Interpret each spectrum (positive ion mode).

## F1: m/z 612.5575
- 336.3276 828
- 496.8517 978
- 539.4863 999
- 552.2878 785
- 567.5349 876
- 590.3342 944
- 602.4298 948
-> Best ion formula, uncertain: C37H74NO5+. Some main peaks are unassigned, so the spectrum may be mixed.

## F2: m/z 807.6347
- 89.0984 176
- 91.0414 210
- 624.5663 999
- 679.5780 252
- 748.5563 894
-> Best ion formula, uncertain: C45H89N2NaO6P+.

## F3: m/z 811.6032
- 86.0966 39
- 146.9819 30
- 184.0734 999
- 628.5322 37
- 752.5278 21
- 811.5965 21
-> Best ion formula, uncertain: C44H86NNaO8P+. The selected precursor is its M+1 isotope peak.

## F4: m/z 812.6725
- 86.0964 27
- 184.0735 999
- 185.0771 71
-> Probably SM 42:3;O2, C47H91N2O6P, as [M+H]+. The selected precursor is its M+1 isotope peak.

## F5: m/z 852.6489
- 81.3576 32
- 89.7206 33
- 184.0735 999 C5H15NO4P+
- 212.8896 34
- 216.3867 44
- 463.8329 44
-> C49H91NO8P+; most likely C49H90NO8P as [M+H]+. No structure assigned. Likely class: Glycerophospholipids.

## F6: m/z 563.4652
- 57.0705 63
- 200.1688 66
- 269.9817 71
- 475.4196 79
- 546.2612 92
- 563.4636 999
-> The ion is C33H64NaO5+. Another ion of the same compound would help confirm this.

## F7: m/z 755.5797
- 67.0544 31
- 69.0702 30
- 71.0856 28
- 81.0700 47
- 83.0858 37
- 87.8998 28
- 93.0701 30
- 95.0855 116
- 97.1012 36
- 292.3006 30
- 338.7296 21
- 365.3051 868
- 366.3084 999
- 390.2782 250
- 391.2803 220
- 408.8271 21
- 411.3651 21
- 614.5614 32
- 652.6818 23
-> The ion is C43H81NO7P+. Likely class: Glycerophospholipids. The selected precursor is its M+1 isotope peak.

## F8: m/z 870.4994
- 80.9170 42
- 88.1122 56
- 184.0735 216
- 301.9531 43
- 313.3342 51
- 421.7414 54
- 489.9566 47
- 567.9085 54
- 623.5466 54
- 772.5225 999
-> Neutral losses: H3PO4 to 772.5225. By mass alone: 88.1122 C5H14N+. Formula: undetermined. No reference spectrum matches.

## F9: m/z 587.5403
- 67.0544 379 C5H7+
- 69.0337 291 C4H5O+
- 69.0700 355 C5H9+
- 81.0335 337 C5H5O+
- 81.0699 473 C6H9+
- 83.0855 353 C6H11+
- 93.0698 245 C7H9+
- 95.0857 989 C7H11+
- 97.1011 244 C7H13+
- 109.1014 999 C8H13+
- 119.0853 236 C9H11+
- 121.1013 294 C9H13+
- 123.1157 195
- 135.1173 214 C10H15+
- 183.8967 218
- 218.7987 202
- 248.8195 224
- 305.2840 312 C21H37O+
- 373.2178 256
- 380.4281 204
- 509.3259 210
- 514.0593 261
- 559.9581 229
-> Best ion formula, uncertain: C39H71O3+.
Structure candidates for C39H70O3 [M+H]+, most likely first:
19-acetylheptatriaconta-9,28-diene-18,20-dione, CCCCCCCCC=CCCCCCCCC(=O)C(C(C)=O)C(=O)CCCCCCCC=CCCCCCCCC: 0.10
nonatriaconta-9,30-diene-18,20,22-trione, CCCCCCCCC=CCCCCCCCC(=O)CC(=O)CC(=O)CCCCCCCC=CCCCCCCCC: 0.10
CCCCCCCCC=CCCCCCCCC(=O)C=CCOC(=O)CCCCCCCC=CCCCCCCCC (in silico): 0.04
not listed: 0.76

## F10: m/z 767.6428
- 71.9279 23
- 104.1073 29
- 169.0252 25
- 184.0735 999 C5H15NO4P+
- 199.0322 25
- 236.2354 33
- 377.3004 35
- 378.3083 37
- 509.4880 37
- 523.0145 27
-> C45H88N2O5P+; most likely C45H89N2O6P as [M+H-H2O]+. No structure assigned.

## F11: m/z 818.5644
- 120.9663 288
- 164.0080 761 C2H8NNaO4P+
- 184.0732 999
- 194.1032 74 C7H16NO5+
- 384.4502 72
- 464.9946 86
- 478.0557 86
- 521.6550 74
- 551.9662 79
- 633.5776 666 C39H78NaO4+
- 638.7767 89
- 655.5644 114
- 677.5465 713 C43H74NaO4+
- 814.6685 87
-> Best ion formula, uncertain: C45H82NNaO8P+. Another ion of the same compound would help confirm this.

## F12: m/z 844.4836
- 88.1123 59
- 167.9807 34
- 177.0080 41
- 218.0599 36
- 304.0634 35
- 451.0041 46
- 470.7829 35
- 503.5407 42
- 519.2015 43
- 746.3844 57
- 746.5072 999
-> Neutral losses: H3PO4 to 746.5072. By mass alone: 88.1123 C5H14N+. Formula: undetermined. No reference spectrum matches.

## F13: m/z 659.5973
- 53.0829 80
- 67.0545 152 C5H7+
- 69.0153 88
- 71.0859 153 C5H11+
- 81.0702 125 C6H9+
- 83.0855 110 C6H11+
- 85.1011 121 C6H13+
- 95.0855 121 C7H11+
- 106.0652 128
- 161.0718 124
- 494.8801 96
- 571.4947 105
- 607.8376 100
- 659.5978 999 C43H79O4+ precursor
-> Best ion formula, uncertain: C43H79O4+. Likely class: Glycerolipids. A better scan would help confirm this.

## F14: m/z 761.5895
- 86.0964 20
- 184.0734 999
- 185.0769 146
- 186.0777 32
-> Probably PC 34:1, C42H82NO8P, as [M+H]+. The selected precursor is its M+1 isotope peak.

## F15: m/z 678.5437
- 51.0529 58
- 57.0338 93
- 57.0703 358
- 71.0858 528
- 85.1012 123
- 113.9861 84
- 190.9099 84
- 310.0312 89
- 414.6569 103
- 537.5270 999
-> The ion is C37H77NO7P+.

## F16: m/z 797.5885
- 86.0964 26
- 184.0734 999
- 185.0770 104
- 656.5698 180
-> The ion is C45H83NO8P+. Likely class: Glycerophospholipids. The selected precursor is its M+1 isotope peak.

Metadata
Organism or sample type: Homo sapiens
Instrument: Thermo Q Exactive Orbitrap
Method: positive polarity, reversed-phase C18
Material: LNCaP AI cells
Extract: butanol-methanol (1:1)
Strain: LNCaP AI
Sample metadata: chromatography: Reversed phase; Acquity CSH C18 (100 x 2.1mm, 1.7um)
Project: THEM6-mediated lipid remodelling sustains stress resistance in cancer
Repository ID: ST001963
